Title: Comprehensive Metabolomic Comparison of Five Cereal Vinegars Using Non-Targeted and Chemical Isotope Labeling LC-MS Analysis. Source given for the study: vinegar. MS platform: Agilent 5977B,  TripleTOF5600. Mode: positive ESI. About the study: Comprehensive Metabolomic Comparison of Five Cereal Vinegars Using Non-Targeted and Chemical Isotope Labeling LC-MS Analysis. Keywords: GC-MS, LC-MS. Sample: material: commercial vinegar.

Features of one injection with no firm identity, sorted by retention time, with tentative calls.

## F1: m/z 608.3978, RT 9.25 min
{"moz": [72.083,86.099,166.086,171.151,173.128,175.102,177.060,185.167,199.143,213.159,231.166,279.097,279.169,312.240,330.240,332.226,352.223], "intensity": [27,24,4,100,10,8,5,13,98,19,18,17,73,8,98,7,4], "ion": ["","","C9H12NO2+","","C8H17N2O2+","","","","","","","","","C15H30N5O2+","C16H32N3O4+","","C18H30N3O4+"]}
What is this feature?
Best ion formula, uncertain: C31H54N5O7+. Confidence 0.51.

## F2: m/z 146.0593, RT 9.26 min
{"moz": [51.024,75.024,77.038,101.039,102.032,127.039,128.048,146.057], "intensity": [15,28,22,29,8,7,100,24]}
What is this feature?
Best ion formula, uncertain: C9H8NO+. This spectrum alone may not be enough to confirm it.

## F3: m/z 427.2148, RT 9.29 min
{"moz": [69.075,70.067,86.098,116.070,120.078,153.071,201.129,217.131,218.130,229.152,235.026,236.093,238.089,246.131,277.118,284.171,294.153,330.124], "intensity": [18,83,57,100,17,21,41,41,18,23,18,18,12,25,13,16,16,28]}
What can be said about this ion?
By mass alone: 116.070 C5H10NO2+.

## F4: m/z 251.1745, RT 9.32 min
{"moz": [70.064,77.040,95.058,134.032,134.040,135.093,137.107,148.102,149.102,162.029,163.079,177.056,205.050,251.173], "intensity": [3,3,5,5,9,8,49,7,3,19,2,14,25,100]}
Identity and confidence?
By mass alone: 137.107 C8H13N2+, 77.040 C6H5+, 70.064 C4H8N+.

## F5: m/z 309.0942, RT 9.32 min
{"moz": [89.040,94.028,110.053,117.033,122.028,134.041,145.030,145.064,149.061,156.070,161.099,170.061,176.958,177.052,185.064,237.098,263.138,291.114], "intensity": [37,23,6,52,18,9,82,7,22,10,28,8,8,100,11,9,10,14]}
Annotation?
Losses from the precursor: C5H8O4 to 177.052.

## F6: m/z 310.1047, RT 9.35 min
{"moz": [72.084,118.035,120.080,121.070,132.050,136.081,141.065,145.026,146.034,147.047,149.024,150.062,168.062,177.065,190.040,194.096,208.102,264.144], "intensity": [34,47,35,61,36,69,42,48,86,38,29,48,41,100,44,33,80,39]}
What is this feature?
The ion is C16H17NNaO4+. This ion alone may not settle the call.

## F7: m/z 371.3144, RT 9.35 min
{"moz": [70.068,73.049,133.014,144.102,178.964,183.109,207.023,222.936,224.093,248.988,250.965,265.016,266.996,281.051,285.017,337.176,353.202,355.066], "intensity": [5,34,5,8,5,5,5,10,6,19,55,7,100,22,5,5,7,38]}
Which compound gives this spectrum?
Reads as siloxane background ion. Confidence 0.95.

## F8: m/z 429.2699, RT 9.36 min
{"moz": [70.068,72.085,86.098,101.073,116.073,142.122,187.143,215.138,229.149,314.167,314.216,353.116,357.089,370.123,411.196,429.264], "intensity": [9,5,7,13,20,10,100,84,20,5,30,4,4,7,7,17], "ion": ["","","","","","C8H16NO+","C9H19N2O2+","C10H19N2O3+","","","","","","","",""]}
Which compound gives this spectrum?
Best ion formula, uncertain: C20H37N4O6+. Confidence 0.81.

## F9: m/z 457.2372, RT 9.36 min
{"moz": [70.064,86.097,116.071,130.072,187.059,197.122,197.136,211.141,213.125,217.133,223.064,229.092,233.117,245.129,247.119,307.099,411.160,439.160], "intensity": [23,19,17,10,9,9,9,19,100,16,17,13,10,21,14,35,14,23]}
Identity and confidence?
By mass alone: 116.071 C5H10NO2+, 86.097 C5H12N+.

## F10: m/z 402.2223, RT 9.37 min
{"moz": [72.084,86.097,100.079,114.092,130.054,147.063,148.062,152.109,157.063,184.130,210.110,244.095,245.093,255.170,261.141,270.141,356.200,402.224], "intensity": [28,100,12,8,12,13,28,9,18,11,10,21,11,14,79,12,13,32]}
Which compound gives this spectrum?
By mass alone: 114.092 C6H12NO+, 86.097 C5H12N+.

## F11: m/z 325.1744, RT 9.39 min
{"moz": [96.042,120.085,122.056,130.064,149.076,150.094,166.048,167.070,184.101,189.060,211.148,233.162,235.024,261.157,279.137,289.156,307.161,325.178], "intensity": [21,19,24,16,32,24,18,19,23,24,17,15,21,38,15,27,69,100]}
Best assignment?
Losses from the precursor: 2 H2O to 289.156.

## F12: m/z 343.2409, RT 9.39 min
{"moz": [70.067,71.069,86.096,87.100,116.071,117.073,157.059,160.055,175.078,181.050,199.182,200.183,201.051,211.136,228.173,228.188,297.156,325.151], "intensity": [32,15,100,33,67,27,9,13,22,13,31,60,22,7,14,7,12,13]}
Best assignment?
Best ion formula, uncertain: C17H32N3O4+. The selected precursor is its M+1 isotope peak.

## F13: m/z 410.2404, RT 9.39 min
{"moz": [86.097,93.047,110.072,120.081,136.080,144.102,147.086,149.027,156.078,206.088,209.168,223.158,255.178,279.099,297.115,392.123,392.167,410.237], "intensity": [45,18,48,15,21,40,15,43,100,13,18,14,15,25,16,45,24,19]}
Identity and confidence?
By mass alone: 120.081 C8H10N+, 86.097 C5H12N+.

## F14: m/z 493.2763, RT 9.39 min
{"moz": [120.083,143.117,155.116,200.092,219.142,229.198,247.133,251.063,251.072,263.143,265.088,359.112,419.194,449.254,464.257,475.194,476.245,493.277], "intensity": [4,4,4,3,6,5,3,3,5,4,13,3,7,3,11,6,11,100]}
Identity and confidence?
Not annotated.

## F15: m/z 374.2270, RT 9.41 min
{"moz": [55.054,69.071,72.083,86.097,114.090,132.095,142.089,185.161,210.049,212.077,215.139,233.150,270.003,328.181,356.164,356.211,357.111,358.070], "intensity": [8,9,25,100,17,9,6,7,5,5,15,40,8,6,13,11,5,6], "ion": ["C4H7+","C5H9+","","C5H12N+","C6H12NO+","","","","","","C10H19N2O3+","C10H21N2O4+","","","","","",""]}
Best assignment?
C17H32N3O6+; most likely C17H31N3O6 as [M+H]+. No structure assigned. Confidence 0.80.

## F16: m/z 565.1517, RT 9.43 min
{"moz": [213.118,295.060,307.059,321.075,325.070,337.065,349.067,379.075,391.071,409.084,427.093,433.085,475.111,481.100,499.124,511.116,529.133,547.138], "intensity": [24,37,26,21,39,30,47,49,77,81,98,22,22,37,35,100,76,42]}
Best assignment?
The ion is C26H29O14+.

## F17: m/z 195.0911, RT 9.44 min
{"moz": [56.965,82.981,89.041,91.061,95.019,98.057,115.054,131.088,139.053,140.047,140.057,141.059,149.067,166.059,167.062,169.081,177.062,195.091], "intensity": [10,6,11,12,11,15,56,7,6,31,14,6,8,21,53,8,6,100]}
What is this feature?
Best ion formula, uncertain: C13H11N2+. Much of the strong signal is not assigned to this ion.

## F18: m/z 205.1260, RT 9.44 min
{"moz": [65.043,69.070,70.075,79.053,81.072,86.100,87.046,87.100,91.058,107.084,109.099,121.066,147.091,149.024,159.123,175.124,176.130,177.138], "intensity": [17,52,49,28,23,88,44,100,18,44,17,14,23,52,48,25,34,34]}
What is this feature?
Best ion formula, uncertain: C9H18NO4+. The selected precursor is its M+1 isotope peak.

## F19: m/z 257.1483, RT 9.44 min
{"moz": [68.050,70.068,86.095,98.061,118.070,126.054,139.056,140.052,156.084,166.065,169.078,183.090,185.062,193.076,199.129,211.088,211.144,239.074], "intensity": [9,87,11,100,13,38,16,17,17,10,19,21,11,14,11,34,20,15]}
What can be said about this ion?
C12H21N2O4+; most likely C12H20N2O4 as [M+H]+. No structure assigned. Much of the strong signal is not assigned to this ion.

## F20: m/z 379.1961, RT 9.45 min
{"moz": [120.081,129.101,145.068,152.073,166.083,191.081,192.073,198.072,211.056,215.098,217.098,223.109,232.135,262.120,316.156,316.170,361.174,379.196], "intensity": [100,23,10,23,27,10,12,11,14,18,26,30,12,23,12,16,15,20], "ion": ["C8H10N+","","","","C4H12N3O4+","C10H11N2O2+","","","","","C12H13N2O2+","C11H15N2O3+","C14H18NO2+","C13H16N3O3+","","","","C18H27N4O5+ precursor"]}
Identity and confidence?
Best ion formula, uncertain: C18H27N4O5+. Confidence 0.57.

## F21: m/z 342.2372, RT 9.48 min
{"moz": [70.067,86.098,116.071,192.102,199.180,227.175,229.154], "intensity": [35,100,65,10,69,21,8], "ion": ["","","C5H10NO2+","","C11H23N2O+","C12H23N2O2+","C11H21N2O3+"]}
Identity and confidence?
The ion is C17H32N3O4+. Likely class: Carboxylic acids and derivatives. Confidence 1.00.

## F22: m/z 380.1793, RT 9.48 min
{"moz": [55.058,72.082,86.096,88.038,96.045,120.081,121.075,127.086,142.086,166.086,169.095,187.106,235.138,277.192,281.148,285.185,309.139,362.181], "intensity": [7,22,11,7,13,17,7,10,24,13,8,100,25,23,7,34,22,7], "ion": ["","C4H10N+","C5H12N+","","C5H6NO+","C8H10N+","C7H9N2+","C6H11N2O+","C7H12NO2+","C9H12NO2+","","","","C16H25N2O2+","","C17H23N3O+•","",""]}
Identity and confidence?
C18H26N3O6+; most likely C18H25N3O6 as [M+H]+. No structure assigned. Confidence 0.74.
Candidates for C18H25N3O6 [M+H]+, with the chance of each: Asp-Val-Phe, CC(C)C(NC(=O)C(N)CC(=O)O)C(=O)NC(Cc1ccccc1)C(=O)O: 29%; Val-Asp-Phe, CC(C)C(N)C(=O)NC(CC(=O)O)C(=O)NC(Cc1ccccc1)C(=O)O: 22%; other: 49%

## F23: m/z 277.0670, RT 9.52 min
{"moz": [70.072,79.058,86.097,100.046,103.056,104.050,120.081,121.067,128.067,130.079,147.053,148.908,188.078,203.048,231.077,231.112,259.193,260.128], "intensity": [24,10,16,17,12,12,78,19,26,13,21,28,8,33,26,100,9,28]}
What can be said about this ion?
Not annotated.

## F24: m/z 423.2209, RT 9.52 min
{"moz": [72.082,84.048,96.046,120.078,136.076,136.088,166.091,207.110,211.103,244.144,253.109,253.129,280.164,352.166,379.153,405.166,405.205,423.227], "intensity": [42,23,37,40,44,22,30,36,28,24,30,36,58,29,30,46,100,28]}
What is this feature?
By mass alone: 136.076 C8H10NO+, 96.046 C5H6NO+.

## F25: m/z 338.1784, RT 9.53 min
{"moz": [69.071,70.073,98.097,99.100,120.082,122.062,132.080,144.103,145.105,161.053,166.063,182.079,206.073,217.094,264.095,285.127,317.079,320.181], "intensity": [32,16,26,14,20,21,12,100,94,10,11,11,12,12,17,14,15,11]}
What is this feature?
By mass alone: 120.082 C8H10N+, 98.097 C6H12N+.
